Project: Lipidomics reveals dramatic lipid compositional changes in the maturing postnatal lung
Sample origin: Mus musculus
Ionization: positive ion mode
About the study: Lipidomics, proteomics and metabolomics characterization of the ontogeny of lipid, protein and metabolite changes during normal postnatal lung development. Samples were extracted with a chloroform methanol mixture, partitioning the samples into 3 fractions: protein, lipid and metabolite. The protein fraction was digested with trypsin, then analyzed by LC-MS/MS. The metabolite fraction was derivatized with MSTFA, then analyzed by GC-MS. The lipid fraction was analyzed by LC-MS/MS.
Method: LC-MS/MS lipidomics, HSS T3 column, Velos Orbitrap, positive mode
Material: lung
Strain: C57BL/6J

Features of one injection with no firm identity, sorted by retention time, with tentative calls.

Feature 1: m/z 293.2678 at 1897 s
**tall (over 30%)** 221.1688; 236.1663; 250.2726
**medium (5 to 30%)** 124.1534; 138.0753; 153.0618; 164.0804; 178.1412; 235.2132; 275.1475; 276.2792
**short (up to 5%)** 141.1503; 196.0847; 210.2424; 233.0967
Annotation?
Composition C17H33N4+; not identified further. A better scan would help confirm this. Much of the strong signal is not assigned to this ion.

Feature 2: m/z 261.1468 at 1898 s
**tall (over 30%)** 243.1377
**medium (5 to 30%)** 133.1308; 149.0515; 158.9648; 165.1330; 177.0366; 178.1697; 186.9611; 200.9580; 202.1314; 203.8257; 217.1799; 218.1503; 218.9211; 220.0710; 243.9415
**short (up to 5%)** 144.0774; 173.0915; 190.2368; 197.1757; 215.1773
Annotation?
Ion formula probably C16H21O3+. Confidence 0.57.
Peak assignments: 243.1377: C16H19O2+ (loss of H2O)

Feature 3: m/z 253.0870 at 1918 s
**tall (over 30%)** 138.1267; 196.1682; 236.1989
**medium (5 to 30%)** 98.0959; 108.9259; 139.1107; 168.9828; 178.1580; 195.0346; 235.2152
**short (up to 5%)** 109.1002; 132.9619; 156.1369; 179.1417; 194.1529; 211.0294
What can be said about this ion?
No confident match or formula.

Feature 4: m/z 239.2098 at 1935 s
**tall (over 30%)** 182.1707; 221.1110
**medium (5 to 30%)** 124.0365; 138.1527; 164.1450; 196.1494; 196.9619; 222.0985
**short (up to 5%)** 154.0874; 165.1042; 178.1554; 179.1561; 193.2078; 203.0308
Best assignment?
Composition C14H27N2O+; not identified further. A better scan would help confirm this. Much of the strong signal is not assigned to this ion.

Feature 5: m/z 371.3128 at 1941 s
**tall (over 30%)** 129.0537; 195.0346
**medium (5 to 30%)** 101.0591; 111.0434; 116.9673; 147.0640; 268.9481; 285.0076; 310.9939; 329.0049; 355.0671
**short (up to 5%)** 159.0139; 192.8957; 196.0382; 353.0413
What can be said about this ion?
Composition C22H43O4+; not identified further. Much of the strong signal is not assigned to this ion.

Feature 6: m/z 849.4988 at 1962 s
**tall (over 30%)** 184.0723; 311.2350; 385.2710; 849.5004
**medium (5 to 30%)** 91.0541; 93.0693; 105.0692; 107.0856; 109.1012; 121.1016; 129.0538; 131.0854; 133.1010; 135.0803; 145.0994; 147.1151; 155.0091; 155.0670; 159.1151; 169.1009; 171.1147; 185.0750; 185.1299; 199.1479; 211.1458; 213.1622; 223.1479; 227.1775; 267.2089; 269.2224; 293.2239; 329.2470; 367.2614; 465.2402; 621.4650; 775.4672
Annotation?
Small ions: 169.1009 C13H13+, 159.1151 C12H15+, 147.1151 C11H15+, 145.0994 C11H13+, 135.0803 C9H11O+, 133.1010 C10H13+, 131.0854 C10H11+, 109.1012 C8H13+, 107.0856 C8H11+, 105.0692 C8H9+, 93.0693 C7H9+, 91.0541 C7H7+.

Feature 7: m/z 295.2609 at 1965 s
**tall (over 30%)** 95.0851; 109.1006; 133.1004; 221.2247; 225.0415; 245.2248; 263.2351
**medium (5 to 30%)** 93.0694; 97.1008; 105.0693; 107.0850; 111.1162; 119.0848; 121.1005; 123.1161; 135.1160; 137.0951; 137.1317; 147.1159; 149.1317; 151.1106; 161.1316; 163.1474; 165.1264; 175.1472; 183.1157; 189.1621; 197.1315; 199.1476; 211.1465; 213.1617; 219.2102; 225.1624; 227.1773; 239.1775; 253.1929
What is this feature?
C19H35O2+; most likely C19H34O2 as [M+H]+. No structure assigned. Class: Fatty Acyls. Confidence 0.79.
Peak assignments: 263.2351: C18H31O+ (loss of CH4O); 245.2248: C18H29+ (loss of CH6O2); 221.2247: C16H29+ (loss of C3H6O2); 219.2102: C16H27+ (loss of C3H8O2); 165.1264: C11H17O+; 163.1474: C12H19+; 161.1316: C12H17+; 151.1106: C10H15O+; 149.1317: C11H17+; 147.1159: C11H15+; 137.1317: C10H17+; 137.0951: C9H13O+; 135.1160: C10H15+; 133.1004: C10H13+; 123.1161: C9H15+; 121.1005: C9H13+; 119.0848: C9H11+; 111.1162: C8H15+; 109.1006: C8H13+; 107.0850: C8H11+; 105.0693: C8H9+; 97.1008: C7H13+; 95.0851: C7H11+; 93.0694: C7H9+

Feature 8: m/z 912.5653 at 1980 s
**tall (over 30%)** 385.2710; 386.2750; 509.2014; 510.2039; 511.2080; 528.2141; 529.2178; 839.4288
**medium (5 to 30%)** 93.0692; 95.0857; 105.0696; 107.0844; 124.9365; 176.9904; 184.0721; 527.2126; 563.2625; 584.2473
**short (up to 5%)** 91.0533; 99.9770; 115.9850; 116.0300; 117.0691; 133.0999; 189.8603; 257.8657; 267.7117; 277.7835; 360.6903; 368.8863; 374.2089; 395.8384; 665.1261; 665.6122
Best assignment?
Small ions: 107.0844 C8H11+, 105.0696 C8H9+, 95.0857 C7H11+, 93.0692 C7H9+.

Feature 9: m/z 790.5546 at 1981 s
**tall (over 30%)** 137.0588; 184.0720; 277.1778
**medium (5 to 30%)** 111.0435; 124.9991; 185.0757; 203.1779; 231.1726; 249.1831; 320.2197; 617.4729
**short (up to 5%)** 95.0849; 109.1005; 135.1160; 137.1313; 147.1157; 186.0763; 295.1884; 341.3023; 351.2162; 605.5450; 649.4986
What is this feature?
Likely the lipid PC 34:2;O2 (C42H80NO10P, [M+H]+). Confidence 0.74.
Peak assignments: 320.2197: C19H30NO3+; 277.1778: C17H25O3+; 249.1831: C16H25O2+; 231.1726: C16H23O+; 203.1779: C15H23+; 184.0720: C5H15NO4P+; 137.0588: C8H9O2+; 124.9991: C2H6O4P+; 111.0435: C6H7O2+

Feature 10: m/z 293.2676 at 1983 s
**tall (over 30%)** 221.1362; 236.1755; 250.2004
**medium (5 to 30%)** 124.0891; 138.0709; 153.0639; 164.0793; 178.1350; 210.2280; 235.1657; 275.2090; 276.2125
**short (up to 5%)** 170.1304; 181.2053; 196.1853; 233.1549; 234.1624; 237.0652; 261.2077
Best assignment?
Composition C17H33N4+; not identified further. A better scan would help confirm this. Much of the strong signal is not assigned to this ion.

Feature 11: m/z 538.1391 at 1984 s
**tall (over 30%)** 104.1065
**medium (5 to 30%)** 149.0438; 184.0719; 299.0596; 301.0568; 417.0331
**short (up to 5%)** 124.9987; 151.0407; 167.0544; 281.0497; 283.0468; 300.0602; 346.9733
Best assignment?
Formula candidates: C24H25N3NaO10+ 0.12. Small ions: 104.1065 C5H14NO+. Possible markers: 104.1065 (choline).

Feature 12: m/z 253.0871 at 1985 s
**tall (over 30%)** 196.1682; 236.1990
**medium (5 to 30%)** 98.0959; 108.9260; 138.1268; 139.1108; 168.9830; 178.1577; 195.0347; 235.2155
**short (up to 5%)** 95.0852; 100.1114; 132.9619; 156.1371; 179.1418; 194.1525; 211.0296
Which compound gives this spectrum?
Unknown.

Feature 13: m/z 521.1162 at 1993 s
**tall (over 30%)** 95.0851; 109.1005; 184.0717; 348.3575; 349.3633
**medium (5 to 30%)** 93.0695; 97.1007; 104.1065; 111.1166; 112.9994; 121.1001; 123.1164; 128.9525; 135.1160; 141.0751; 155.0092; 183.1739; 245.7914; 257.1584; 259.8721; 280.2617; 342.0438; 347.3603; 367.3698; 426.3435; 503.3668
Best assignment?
Small ions: 135.1160 C10H15+, 123.1164 C9H15+, 121.1001 C9H13+, 111.1166 C8H15+, 109.1005 C8H13+, 104.1065 C5H14NO+, 97.1007 C7H13+, 95.0851 C7H11+, 93.0695 C7H9+. Possible markers: 104.1065 (choline).

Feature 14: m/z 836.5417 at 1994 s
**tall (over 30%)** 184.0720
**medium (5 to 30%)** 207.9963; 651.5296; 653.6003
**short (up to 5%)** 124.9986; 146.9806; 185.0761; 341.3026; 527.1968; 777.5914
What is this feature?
[M+H]+ of C46H78NO10P; a weak lead is CCCc1oc(CCCCCCCCC(=O)OCC(COP(=O)([O-])OCC[N+](C)(C)C)OC(=O)CCCC=CCC=CCC=CCC=CCCCCCO)c(C)c1C or something close to it. Class: Glycerophospholipids. Confidence 0.51.
Peak assignments: 341.3026: C21H41O3+; 184.0720: C5H15NO4P+

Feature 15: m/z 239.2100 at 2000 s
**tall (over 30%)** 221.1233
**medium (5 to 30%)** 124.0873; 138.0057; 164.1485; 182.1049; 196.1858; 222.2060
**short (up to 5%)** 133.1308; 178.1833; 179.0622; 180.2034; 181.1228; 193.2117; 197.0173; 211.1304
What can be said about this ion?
Composition C14H27N2O+; not identified further. A better scan would help confirm this. Much of the strong signal is not assigned to this ion.

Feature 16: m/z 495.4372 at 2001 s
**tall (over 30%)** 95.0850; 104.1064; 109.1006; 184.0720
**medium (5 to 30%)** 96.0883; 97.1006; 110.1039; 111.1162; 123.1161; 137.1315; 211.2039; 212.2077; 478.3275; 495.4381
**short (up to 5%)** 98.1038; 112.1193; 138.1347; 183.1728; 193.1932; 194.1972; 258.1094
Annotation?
Small ions: 137.1315 C10H17+, 123.1161 C9H15+, 111.1162 C8H15+, 109.1006 C8H13+, 104.1064 C5H14NO+, 97.1006 C7H13+, 95.0850 C7H11+. Possible markers: 104.1064 (choline).
